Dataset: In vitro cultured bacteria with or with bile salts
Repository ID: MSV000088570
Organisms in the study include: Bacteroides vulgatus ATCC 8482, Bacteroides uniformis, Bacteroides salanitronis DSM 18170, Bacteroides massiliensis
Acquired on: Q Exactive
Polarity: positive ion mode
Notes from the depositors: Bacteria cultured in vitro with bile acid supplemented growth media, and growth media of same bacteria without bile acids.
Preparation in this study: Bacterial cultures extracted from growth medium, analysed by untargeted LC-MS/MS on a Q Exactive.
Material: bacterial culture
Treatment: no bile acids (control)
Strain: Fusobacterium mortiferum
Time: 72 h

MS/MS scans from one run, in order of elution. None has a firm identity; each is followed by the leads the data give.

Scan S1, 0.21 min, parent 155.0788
70.065, 9% C4H8N+ loss of CH4NNaO2;
72.081, 75% C4H10N+ loss of CH2NNaO2;
72.937, 3%;
74.097, 9% C4H12N+ loss of CNNaO2;
83.061, 3%;
84.081, 4%;
85.076, 100% C4H9N2+ loss of CH3NaO2;
93.045, 2%;
95.060, 4% C5H7N2+ loss of H5NaO2;
104.066, 3%;
110.071, 87%;
111.075, 2%;
111.079, 2%;
113.964, 13%;
130.063, 3%;
131.974, 3%;
138.053, 11% C5H9NNaO2+ loss of NH3;
155.081, 9%
-> [M+Na]+ of C5H12N2O2; best candidate, uncertain: Ornithine, NCCCC(N)C(=O)O. The call may need more than this one scan. Estimated probability 0.65.
Ranked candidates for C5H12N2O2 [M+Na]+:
  Ornithine, NCCCC(N)C(=O)O (65%)
  none of these (35%)

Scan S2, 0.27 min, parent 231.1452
60.056, 8%;
70.065, 26% C4H8N+;
72.081, 14% C4H10N+;
74.060, 5% C3H8NO+;
80.948, 8%;
84.045, 7% C4H6NO+;
84.081, 25% C5H10N+;
86.097, 7% C5H12N+;
110.071, 4%;
116.071, 5% C5H10NO2+;
118.086, 100% C5H12NO2+;
119.090, 6%;
128.071, 6% C6H10NO2+;
129.102, 13% C6H13N2O+;
140.071, 4%;
166.114, 5%;
173.092, 4%;
174.014, 6%;
175.119, 4% C6H15N4O2+ loss of C3H4O;
195.040, 4%;
195.077, 4%;
213.087, 5%
-> Best ion formula, uncertain: C9H19N4O3+. Likely class: Carboxylic acids and derivatives. Estimated probability 0.58.

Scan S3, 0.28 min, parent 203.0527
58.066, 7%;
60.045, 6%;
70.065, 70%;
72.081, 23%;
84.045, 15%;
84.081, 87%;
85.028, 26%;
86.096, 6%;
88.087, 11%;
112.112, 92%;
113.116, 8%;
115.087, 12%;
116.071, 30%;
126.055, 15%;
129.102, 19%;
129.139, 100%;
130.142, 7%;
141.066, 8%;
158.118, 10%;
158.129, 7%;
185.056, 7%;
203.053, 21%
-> Small ions: 126.055 C6H8NO2+, 84.045 C4H6NO+, 60.045 C2H6NO+. Formula: undetermined. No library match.

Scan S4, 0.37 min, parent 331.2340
60.045, 4%;
70.065, 10% C4H8N+;
72.081, 9% C4H10N+;
84.044, 4%;
84.081, 38% C5H10N+;
85.084, 3%;
86.096, 26% C5H12N+;
101.107, 2%;
102.055, 2%;
110.071, 3%;
120.081, 2%;
129.102, 100% C6H13N2O+;
130.106, 7%;
132.102, 6% C6H14NO2+;
147.113, 2%;
155.118, 2%;
200.140, 4%;
201.124, 3%;
218.150, 8% C9H20N3O3+;
233.087, 2%;
242.186, 5% C12H24N3O2+ loss of C3H7NO2;
331.234, 12% C15H31N4O4+ precursor
-> Tentatively Lys-Ala-Leu, CC(C)CC(NC(=O)C(C)NC(=O)C(N)CCCCN)C(=O)O or a related isomer (C15H30N4O4, [M+H]+). Likely class: Polypeptides. Estimated probability 0.52.
Ranked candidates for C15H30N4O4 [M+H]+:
  Lys-Ala-Ile, CCC(C)C(NC(=O)C(C)NC(=O)C(N)CCCCN)C(=O)O (30%)
  Lys-Ala-Leu, CC(C)CC(NC(=O)C(C)NC(=O)C(N)CCCCN)C(=O)O (12%)
  Lys-Ile-Ala, CCC(C)C(NC(=O)C(N)CCCCN)C(=O)NC(C)C(=O)O (5%)
  none of these (53%)

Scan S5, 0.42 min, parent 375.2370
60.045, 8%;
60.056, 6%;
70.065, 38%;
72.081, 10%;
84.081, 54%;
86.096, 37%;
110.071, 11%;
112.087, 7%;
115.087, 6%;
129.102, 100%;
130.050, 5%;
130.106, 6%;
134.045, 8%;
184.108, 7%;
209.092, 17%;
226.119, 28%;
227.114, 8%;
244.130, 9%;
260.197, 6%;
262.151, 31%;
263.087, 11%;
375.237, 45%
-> Small ions: 130.050 C5H8NO3+, 129.102 C6H13N2O+, 115.087 C5H11N2O+, 112.087 C5H10N3+, 110.071 C5H8N3+, 86.096 C5H12N+, 84.081 C5H10N+, 72.081 C4H10N+, 70.065 C4H8N+, 60.045 C2H6NO+. Commonly read as 86.096 (leucine or isoleucine immonium), 84.081 (lysine or pipecolate immonium), 70.065 (proline immonium), though other structures fit. Formula: undetermined. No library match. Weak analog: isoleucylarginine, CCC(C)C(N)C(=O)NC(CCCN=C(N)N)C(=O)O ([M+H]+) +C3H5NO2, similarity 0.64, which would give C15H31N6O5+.

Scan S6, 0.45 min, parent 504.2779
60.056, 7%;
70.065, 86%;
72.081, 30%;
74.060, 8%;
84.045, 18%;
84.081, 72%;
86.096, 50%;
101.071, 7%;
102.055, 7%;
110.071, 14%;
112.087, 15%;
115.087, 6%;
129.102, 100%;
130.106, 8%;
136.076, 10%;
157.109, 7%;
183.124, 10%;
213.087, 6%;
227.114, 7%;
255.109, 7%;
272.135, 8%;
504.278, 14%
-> Small ions: 157.109 C6H13N4O+, 136.076 C8H10NO+, 129.102 C6H13N2O+, 115.087 C5H11N2O+, 112.087 C5H10N3+, 110.071 C5H8N3+, 102.055 C4H8NO2+, 101.071 C4H9N2O+, 86.096 C5H12N+, 84.081 C5H10N+, 84.045 C4H6NO+, 74.060 C3H8NO+, 72.081 C4H10N+, 70.065 C4H8N+. Commonly read as 86.096 (leucine or isoleucine immonium), 84.081 (lysine or pipecolate immonium), 84.045 (glutamate or glutamine fragment), though other structures fit. Formula: undetermined. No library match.

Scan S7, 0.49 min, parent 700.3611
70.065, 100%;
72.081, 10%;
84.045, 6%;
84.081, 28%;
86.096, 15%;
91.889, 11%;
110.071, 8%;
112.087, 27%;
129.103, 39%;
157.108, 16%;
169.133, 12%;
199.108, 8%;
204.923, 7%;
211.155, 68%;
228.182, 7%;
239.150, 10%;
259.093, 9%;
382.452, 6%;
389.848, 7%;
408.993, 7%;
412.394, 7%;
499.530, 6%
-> Small ions: 157.108 C6H13N4O+, 129.103 C6H13N2O+, 112.087 C5H10N3+, 110.071 C5H8N3+, 86.096 C5H12N+, 84.081 C5H10N+, 84.045 C4H6NO+, 72.081 C4H10N+, 70.065 C4H8N+. Commonly read as 86.096 (leucine or isoleucine immonium), 84.081 (lysine or pipecolate immonium), 70.065 (proline immonium), though other structures fit. Tentative formulas, best first: C28H54N5O15+ (score 0.09, explains 80%). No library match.

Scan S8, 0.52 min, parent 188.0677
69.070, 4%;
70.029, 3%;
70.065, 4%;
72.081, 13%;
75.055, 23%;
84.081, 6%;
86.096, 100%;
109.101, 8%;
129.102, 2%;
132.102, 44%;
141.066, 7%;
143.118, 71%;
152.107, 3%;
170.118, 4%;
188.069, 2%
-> Best ion formula, uncertain: C6H10N3O4+. Possibly formed in the source. Much of the strong signal is not assigned to this ion.

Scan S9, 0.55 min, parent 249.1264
55.055, 6% C4H7+;
60.045, 4%;
69.070, 4%;
70.065, 43% C4H8N+;
72.081, 100% C4H10N+;
73.084, 4%;
84.081, 23% C5H10N+;
86.096, 39% C5H12N+;
104.053, 4%;
110.071, 24%;
120.081, 4%;
129.102, 17% C6H13N2O+;
133.032, 5% C5H9O2S+;
150.058, 25% C5H12NO2S+ loss of C5H9NO;
155.118, 4%;
178.054, 3%;
183.113, 5% C9H15N2O2+ loss of CH6OS;
184.116, 3%;
209.140, 4%;
222.044, 11%;
237.135, 5%;
249.126, 5% C10H21N2O3S+ precursor
-> Best ion formula, uncertain: C10H21N2O3S+. The call may need more than this one scan. Estimated probability 0.67.
Ranked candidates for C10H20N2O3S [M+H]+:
  met-val, CSCCC(N)C(=O)NC(C(=O)O)C(C)C (28%)
  none of these (72%)

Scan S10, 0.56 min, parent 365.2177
60.045, 5% C2H6NO+;
70.065, 31% C4H8N+;
72.081, 26% C4H10N+;
74.060, 5% C3H8NO+;
84.045, 11% C4H6NO+;
84.081, 47% C5H10N+;
86.097, 50% C5H12N+;
102.055, 4%;
110.071, 12% C5H8N3+;
120.081, 7% C8H10N+;
129.102, 100% C6H13N2O+;
130.050, 4% C5H8NO3+;
130.106, 7%;
136.076, 4%;
191.082, 5% C10H11N2O2+;
200.140, 7% C9H18N3O2+;
223.155, 4%;
251.151, 4%;
261.087, 9%;
281.150, 7% C14H21N2O4+ loss of C4H8N2;
356.722, 5%;
365.219, 6% C18H29N4O4+ precursor
-> Tentatively alanylphenylalanyllysine, CC(N)C(=O)NC(Cc1ccccc1)C(=O)NC(CCCCN)C(=O)O or a related isomer (C18H28N4O4, [M+H]+). Estimated probability 0.52.
Ranked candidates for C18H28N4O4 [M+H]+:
  Ala-Lys-Phe, CC(N)C(=O)NC(CCCCN)C(=O)NC(Cc1ccccc1)C(=O)O (5%)
  Lys-Ala-Phe, CC(NC(=O)C(N)CCCCN)C(=O)NC(Cc1ccccc1)C(=O)O (5%)
  Phe-Ala-Lys, CC(NC(=O)C(N)Cc1ccccc1)C(=O)NC(CCCCN)C(=O)O (4%)
  alanylphenylalanyllysine, CC(N)C(=O)NC(Cc1ccccc1)C(=O)NC(CCCCN)C(=O)O (3%)
  none of these (83%)

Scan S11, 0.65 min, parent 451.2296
60.056, 16%;
70.065, 100% C4H8N+;
71.049, 8% C4H7O+;
72.081, 19% C4H10N+;
84.044, 12% C4H6NO+;
84.081, 45% C5H10N+;
86.097, 34% C5H12N+;
102.055, 8% C4H8NO2+;
110.071, 12% C5H8N3+;
112.087, 27% C5H10N3+;
115.087, 10% C5H11N2O+;
120.081, 13% C8H10N+;
129.102, 49% C6H13N2O+;
136.076, 8% C8H10NO+;
140.082, 8% C6H10N3O+;
157.108, 9% C6H13N4O+;
166.086, 10% C9H12NO2+;
199.108, 8% C9H15N2O3+;
241.130, 27% C10H17N4O3+;
287.135, 13% C11H19N4O5+;
304.161, 30% C11H22N5O5+;
451.229, 50% C20H31N6O6+ precursor
-> Tentatively Arg-Glu-Phe, NC(N)=NCCCC(N)C(=O)NC(CCC(=O)O)C(=O)NC(Cc1ccccc1)C(=O)O or a related isomer (C20H30N6O6, [M+H]+). Estimated probability 0.52.
Ranked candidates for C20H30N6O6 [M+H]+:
  Arg-Glu-Phe, NC(N)=NCCCC(N)C(=O)NC(CCC(=O)O)C(=O)NC(Cc1ccccc1)C(=O)O (32%)
  none of these (68%)

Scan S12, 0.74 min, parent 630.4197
70.065, 9% C4H8N+;
84.044, 4%;
84.081, 31% C5H10N+;
86.096, 13% C5H12N+;
91.890, 4%;
110.072, 4%;
112.051, 3%;
129.102, 100% C6H13N2O+;
130.106, 6%;
178.064, 3%;
197.165, 3%;
208.198, 3%;
217.018, 3%;
222.124, 3%;
240.134, 26% C11H18N3O3+;
242.186, 6% C12H24N3O2+;
258.145, 4%;
260.197, 7% C12H26N3O3+;
371.228, 4%;
377.891, 3%;
411.785, 3%;
453.039, 3%
-> Tentatively CC(C)CC(N)C(=O)NC(CCCCN)C(=O)NC(CCC(=O)O)C(=O)NC(CCCCN)C(=O)NC(CC(C)C)C(=O)O or a related isomer (C29H55N7O8, [M+H]+). Estimated probability 0.52.

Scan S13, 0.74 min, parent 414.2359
60.045, 5% C2H6NO+;
70.029, 5% C3H4NO+;
70.065, 100% C4H8N+;
72.081, 37% C4H10N+;
84.045, 10% C4H6NO+;
84.081, 43% C5H10N+;
86.097, 37% C5H12N+;
110.071, 10% C5H8N3+;
127.087, 9% C6H11N2O+;
129.102, 69% C6H13N2O+;
130.106, 5%;
141.103, 6% C7H13N2O+;
143.118, 6% C7H15N2O+;
147.077, 9% C5H11N2O3+;
155.081, 20% C7H11N2O2+;
166.086, 5% C9H12NO2+;
169.097, 9% C8H13N2O2+;
173.092, 5% C7H13N2O3+;
183.149, 4% C10H19N2O+;
187.108, 52% C8H15N2O3+;
217.118, 7% C9H17N2O4+;
244.129, 22% C10H18N3O4+
-> C18H32N5O6+; most likely C18H31N5O6 as [M+H]+. No structure assigned. Estimated probability 0.89.

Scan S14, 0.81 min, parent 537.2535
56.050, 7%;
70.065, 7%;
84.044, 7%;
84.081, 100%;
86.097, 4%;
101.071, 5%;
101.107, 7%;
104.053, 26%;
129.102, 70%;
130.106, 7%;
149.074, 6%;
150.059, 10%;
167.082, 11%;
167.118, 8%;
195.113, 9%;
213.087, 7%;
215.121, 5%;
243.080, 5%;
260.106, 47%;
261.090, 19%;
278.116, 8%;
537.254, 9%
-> Small ions: 167.118 C9H15N2O+, 129.102 C6H13N2O+, 101.107 C5H13N2+, 84.081 C5H10N+, 84.044 C4H6NO+, 70.065 C4H8N+, 56.050 C3H6N+. Commonly read as 84.081 (lysine or pipecolate immonium), though other structures fit. Formula: undetermined. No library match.

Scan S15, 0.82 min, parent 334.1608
56.050, 7% C3H6N+;
60.045, 27% C2H6NO+;
70.029, 10% C3H4NO+;
70.065, 55% C4H8N+;
72.081, 34% C4H10N+;
84.044, 18% C4H6NO+;
84.081, 48% C5H10N+;
86.060, 23% C4H8NO+;
86.097, 100% C5H12N+;
110.071, 27% C5H8N3+;
115.050, 5% C4H7N2O2+;
120.081, 9% C8H10N+;
129.102, 32% C6H13N2O+;
132.102, 19% C6H14NO2+;
136.076, 12% C8H10NO+;
143.118, 9% C7H15N2O+;
187.144, 6% C9H19N2O2+;
189.087, 26% C7H13N2O4+;
201.124, 18% C9H17N2O3+;
203.067, 16% C7H11N2O5+;
227.151, 6%;
247.129, 28% C10H19N2O5+ loss of C3H5NO2
-> C13H24N3O7+; most likely C13H23N3O7 as [M+H]+. No structure assigned. Estimated probability 0.78.
Ranked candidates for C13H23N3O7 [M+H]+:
  Ser-Asp-Ile, CCC(C)C(NC(=O)C(CC(=O)O)NC(=O)C(N)CO)C(=O)O (20%)
  Ile-Asp-Ser, CCC(C)C(N)C(=O)NC(CC(=O)O)C(=O)NC(CO)C(=O)O (15%)
  Ser-Asp-Leu, CC(C)CC(NC(=O)C(CC(=O)O)NC(=O)C(N)CO)C(=O)O (8%)
  Asp-Ser-Ile, CCC(C)C(NC(=O)C(CO)NC(=O)C(N)CC(=O)O)C(=O)O (7%)
  Leu-Asp-Ser, CC(C)CC(N)C(=O)NC(CC(=O)O)C(=O)NC(CO)C(=O)O (5%)
  none of these (45%)

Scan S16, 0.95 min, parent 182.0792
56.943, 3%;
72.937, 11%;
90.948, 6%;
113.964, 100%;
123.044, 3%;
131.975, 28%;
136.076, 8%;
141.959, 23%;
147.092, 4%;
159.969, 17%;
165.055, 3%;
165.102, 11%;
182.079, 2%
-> Formula: undetermined. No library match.

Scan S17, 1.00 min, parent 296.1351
70.029, 2%;
70.065, 17% C4H8N+;
72.081, 13% C4H10N+;
74.060, 2%;
84.044, 3%;
84.081, 14% C5H10N+;
86.097, 24% C5H12N+;
88.039, 2%;
110.071, 4%;
120.081, 17% C8H10N+;
129.103, 11% C6H13N2O+;
129.107, 2%;
130.065, 2%;
136.062, 12% C5H6N5+;
136.076, 4% C8H10NO+;
164.093, 100% C7H10N5+;
165.091, 2%;
165.097, 8%;
177.102, 2%;
296.135, 26% C12H18N5O4+ precursor
-> Tentatively N6,N6-Dimethyladenosine, CN(C)c1ncnc2c1ncn2C1OC(CO)C(O)C1O or a related isomer (C12H17N5O4, [M+H]+). Estimated probability 0.63.
Ranked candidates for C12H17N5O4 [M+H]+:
  n6-ethyladenosine, CCNc1ncnc2c1ncn2C1OC(CO)C(O)C1O (30%)
  N6,N6-Dimethyladenosine, CN(C)c1ncnc2c1ncn2C1OC(CO)C(O)C1O (7%)
  none of these (63%)

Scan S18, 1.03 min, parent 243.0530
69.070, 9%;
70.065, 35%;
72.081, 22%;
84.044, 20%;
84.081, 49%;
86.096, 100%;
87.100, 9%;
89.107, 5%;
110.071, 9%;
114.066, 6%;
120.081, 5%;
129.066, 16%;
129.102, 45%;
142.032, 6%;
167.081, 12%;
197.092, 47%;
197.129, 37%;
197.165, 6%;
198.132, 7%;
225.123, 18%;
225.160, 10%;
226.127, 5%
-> Composition C11H12KN2O2+; not identified further. Another ion of the same compound would help confirm this.

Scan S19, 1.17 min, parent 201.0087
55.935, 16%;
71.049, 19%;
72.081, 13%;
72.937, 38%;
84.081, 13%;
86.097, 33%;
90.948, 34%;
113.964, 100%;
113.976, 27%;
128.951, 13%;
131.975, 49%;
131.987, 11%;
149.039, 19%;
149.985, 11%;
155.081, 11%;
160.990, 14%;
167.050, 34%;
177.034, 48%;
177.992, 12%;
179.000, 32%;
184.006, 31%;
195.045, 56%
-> Probably not a sample metabolite as such: iron adduct ion, FeC7H10N2Na+. Estimated probability 0.96.

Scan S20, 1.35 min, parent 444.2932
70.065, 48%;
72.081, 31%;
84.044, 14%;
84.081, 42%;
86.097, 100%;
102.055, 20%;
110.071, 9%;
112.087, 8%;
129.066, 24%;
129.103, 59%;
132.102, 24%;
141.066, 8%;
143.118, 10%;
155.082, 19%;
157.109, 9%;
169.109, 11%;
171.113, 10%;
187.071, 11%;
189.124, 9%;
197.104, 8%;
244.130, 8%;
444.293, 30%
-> Small ions: 169.109 C7H13N4O+, 155.082 C7H11N2O2+, 143.118 C7H15N2O+, 141.066 C6H9N2O2+, 132.102 C6H14NO2+, 129.103 C6H13N2O+, 129.066 C5H9N2O2+, 112.087 C5H10N3+, 110.071 C5H8N3+, 102.055 C4H8NO2+, 86.097 C5H12N+, 84.081 C5H10N+, 84.044 C4H6NO+, 72.081 C4H10N+, 70.065 C4H8N+. Commonly read as 86.097 (leucine or isoleucine immonium), 84.081 (lysine or pipecolate immonium), 70.065 (proline immonium), though other structures fit. Formula: undetermined. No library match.

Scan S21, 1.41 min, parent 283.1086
51.045, 3%;
55.055, 5% C4H7+;
69.070, 8% C5H9+;
70.029, 5% C3H4NO+;
70.065, 22% C4H8N+;
72.081, 39% C4H10N+;
84.044, 8% C4H6NO+;
84.081, 18% C5H10N+;
86.096, 61% C5H12N+;
110.071, 20%;
115.087, 5% C5H11N2O+;
120.081, 16% C8H10N+;
121.084, 7%;
129.102, 18% C6H13N2O+;
166.086, 6% C9H12NO2+;
167.090, 6% C10H15S+;
192.088, 4%;
219.110, 48% C10H16N2NaO2+ loss of CH4OS;
226.065, 4%;
283.109, 100% C11H20N2NaO3S+ precursor
-> C11H20N2NaO3S+; most likely C11H20N2O3S as [M+Na]+. No structure assigned. Likely class: Carboxylic acids and derivatives. Another ion of the same compound would help confirm this. Estimated probability 0.81.

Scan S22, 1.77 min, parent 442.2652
70.065, 100% C4H8N+;
71.069, 5%;
72.081, 32% C4H10N+;
84.045, 8% C4H6NO+;
84.081, 28% C5H10N+;
86.097, 27% C5H12N+;
101.071, 5% C4H9N2O+;
110.071, 11% C5H8N3+;
116.071, 12% C5H10NO2+;
129.102, 61% C6H13N2O+;
136.076, 9% C8H10NO+;
143.118, 7% C7H15N2O+;
155.082, 30% C7H11N2O2+;
215.139, 9% C10H19N2O3+;
228.171, 11% C11H22N3O2+;
256.166, 14% C12H22N3O3+;
272.160, 73% C12H22N3O4+;
273.164, 9%;
327.239, 11% C16H31N4O3+;
357.671, 5%;
410.238, 6%;
424.376, 6%
-> Best ion formula, uncertain: C20H36N5O6+. The call may need more than this one scan. Estimated probability 0.56.
